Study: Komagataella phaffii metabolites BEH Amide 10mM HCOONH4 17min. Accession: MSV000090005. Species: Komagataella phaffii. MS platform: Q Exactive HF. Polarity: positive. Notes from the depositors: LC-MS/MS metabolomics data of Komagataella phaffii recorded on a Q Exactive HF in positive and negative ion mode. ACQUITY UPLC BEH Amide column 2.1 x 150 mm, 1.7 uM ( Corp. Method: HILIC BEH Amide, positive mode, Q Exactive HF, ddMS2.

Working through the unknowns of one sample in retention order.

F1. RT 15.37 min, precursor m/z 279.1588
strong (>30%): 149.0233 [C8H5O3+]
medium (5-30%): 57.0701 [C4H9+] 59.0493 [C3H7O+] 81.0734 87.0440 [C4H7O2+] 87.9295 99.9907 220.1775
ID: [M+H]+ of C16H22O4; a weak lead is Dibutyl phthalate, CCCCOC(=O)c1ccccc1C(=O)OCCCC or something close to it. Likely class: Benzene and substituted derivatives. Estimated probability 0.61.
Possible structures for C16H22O4 [M+H]+ (probability): Dibutyl phthalate, CCCCOC(=O)c1ccccc1C(=O)OCCCC (0.61); Diisobutyl phthalate, CC(C)COC(=O)c1ccccc1C(=O)OCC(C)C (0.11); MEHP, CCCCC(CC)COC(=O)c1ccccc1C(=O)O (0.03); Octyl hydrogen phthalate, CCCCCCCCOC(=O)c1ccccc1C(=O)O (0.03); other (0.22)

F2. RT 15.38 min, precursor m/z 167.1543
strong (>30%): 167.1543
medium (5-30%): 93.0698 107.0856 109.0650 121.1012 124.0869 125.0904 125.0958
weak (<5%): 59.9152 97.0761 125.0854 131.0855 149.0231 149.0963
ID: Ion formula probably C10H19N2+. This spectrum alone may not be enough to confirm it.

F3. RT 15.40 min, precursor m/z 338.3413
strong (>30%): 57.0701 [C4H9+] 69.0700 [C5H9+] 83.0855 [C6H11+] 97.1012 [C7H13+] 171.1382
medium (5-30%): 71.0855 [C5H11+] 81.0700 [C6H9+] 85.1013 [C6H13+] 93.0699 [C7H9+] 95.0856 [C7H11+] 100.0757 [C5H10NO+] 107.0856 [C8H11+] 109.1012 [C8H13+] 111.0805 [C7H11O+] 111.1168 [C8H15+] 114.0915 [C6H12NO+] 121.1014 [C9H13+] 123.1166 [C9H15+] 125.0964 [C8H13O+] 135.1170 [C10H15+] 139.1118 [C9H15O+] 149.1326 [C11H17+] 163.1484 [C12H19+] 256.2634 [C16H34NO+] 303.2135 303.3036 [C22H39+] 321.3150 [C22H41O+] 338.3422 [C22H44NO+ precursor]
ID: Ion formula C22H44NO+; adduct and structure open. Estimated probability 0.99.

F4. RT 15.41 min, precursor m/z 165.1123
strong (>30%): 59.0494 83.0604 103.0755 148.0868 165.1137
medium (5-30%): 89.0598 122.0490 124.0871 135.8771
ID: Possibly a dimer of the ion at 83.0604. Precursor loses NH3 to 148.0868. Low-mass fragments fit 148.0868 C8H10N3+, 124.0871 C6H10N3+, 103.0755 C5H11O2+, 89.0598 C4H9O2+, 83.0604 C4H7N2+, 59.0494 C3H7O+. Possible markers: 89.0598 (polyethylene glycol unit).

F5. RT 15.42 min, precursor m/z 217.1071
strong (>30%): 111.0441 [C6H7O2+] 129.0544 [C6H9O3+] 155.0703 [C8H11O3+] 173.0810 [C8H13O4+] 217.1064 [C10H17O5+ precursor]
medium (5-30%): 60.0434 74.9637 83.0492 [C5H7O+] 85.0650 [C5H9O+] 89.0598 [C4H9O2+] 101.0598 [C5H9O2+] 142.9588
ID: [M+H]+ of C10H16O5; a weak lead is Lactone G (AA-DEG), O=C1CCCCC(=O)OCCOCCO1 or something close to it. Estimated probability 0.61.
Possible structures for C10H16O5 [M+H]+ (probability): Lactone G (AA-DEG), O=C1CCCCC(=O)OCCOCCO1 (0.31); other (0.69)

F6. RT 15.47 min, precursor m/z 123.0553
strong (>30%): 123.0553 [C6H7N2O+ precursor]
medium (5-30%): 80.0495 [C5H6N+] 81.0700 96.0444 [C5H6NO+]
weak (<5%): 82.0653
ID: [M+H]+ of C6H6N2O; a weak lead is Nicotinamide, NC(=O)c1cccnc1 or something close to it. Likely class: Pyridines and derivatives. Estimated probability 0.57.
Possible structures for C6H6N2O [M+H]+ (probability): Nicotinamide, NC(=O)c1cccnc1 (0.37); Isonicotinamide, NC(=O)c1ccncc1 (0.15); other (0.48)

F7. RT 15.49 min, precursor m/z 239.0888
strong (>30%): 89.0597 [C4H9O2+]
medium (5-30%): 133.0861 [C6H13O3+] 239.0889 [C10H16NaO5+ precursor]
weak (<5%): 95.0854 117.9648 119.0857 173.8103 177.1123 216.7606
ID: [M+Na]+ of C10H16O5; best candidate, uncertain: Lactone G (AA-DEG), O=C1CCCCC(=O)OCCOCCO1. This ion alone may not settle the call. Estimated probability 0.58.

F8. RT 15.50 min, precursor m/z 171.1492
strong (>30%): 57.0701 [C4H9+] 72.0444 [C3H6NO+] 73.0284 89.0709 [C3H9N2O+] 171.1491 [C9H19N2O+ precursor]
medium (5-30%): 55.0545 [C4H7+] 57.0337 [C3H5O+] 83.0855 [C6H11+] 101.0597 108.0890 109.1011 [C8H13+] 125.0961 [C8H13O+] 129.0910 135.0804
weak (<5%): 50.0398 80.9060 110.9930 144.9622
ID: Ion C9H19N2O+, likely [M+H]+ of C9H18N2O; structure open. Estimated probability 0.98.
Possible structures for C9H18N2O [M+H]+ (probability): 3-Cyclohexyl-1,1-dimethylurea, CN(C)C(=O)NC1CCCCC1 (0.27); N,N,4,4,6-pentamethyl-5,6-dihydro-1,3-oxazin-2-amine, CC1CC(C)(C)N=C(N(C)C)O1 (0.05); other (0.68)
